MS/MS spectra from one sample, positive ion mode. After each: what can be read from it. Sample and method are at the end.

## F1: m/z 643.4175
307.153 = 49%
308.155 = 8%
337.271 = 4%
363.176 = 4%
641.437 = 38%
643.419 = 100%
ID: Best ion formula, uncertain: C36H60NaO8+. This scan alone may not settle the call. Estimated probability 0.70. tR 9.2 min.
Fragment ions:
- 643.419 precursor
- 337.271 C19H38NaO3+
- 307.153 C15H24NaO5+

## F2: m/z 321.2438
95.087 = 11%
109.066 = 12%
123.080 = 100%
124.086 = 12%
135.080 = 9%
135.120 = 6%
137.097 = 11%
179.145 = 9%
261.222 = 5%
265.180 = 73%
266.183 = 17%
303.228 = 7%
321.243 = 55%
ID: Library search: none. Ranked ion formulas (unconfirmed): C20H33O3+ 0.53. Under C20H33O3+: fragment formulas: 265.180 C16H25O3+, 261.222 C18H29O+, 137.097 C9H13O+, 135.080 C9H11O+, 123.080 C8H11O+, 95.087 C7H11+. tR 9.3 min.

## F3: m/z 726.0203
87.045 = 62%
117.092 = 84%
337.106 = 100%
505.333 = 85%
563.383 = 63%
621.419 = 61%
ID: Best ion formula, uncertain: C28H17NNaO21+. tR 9.8 min.

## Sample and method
Source given for the study: food metagenome
MS platform: maXis
Method: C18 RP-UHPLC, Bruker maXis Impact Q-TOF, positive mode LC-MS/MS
Material: food and beverage
Extract: ethanol
Title: Global Foodomics dataset 3500
Repository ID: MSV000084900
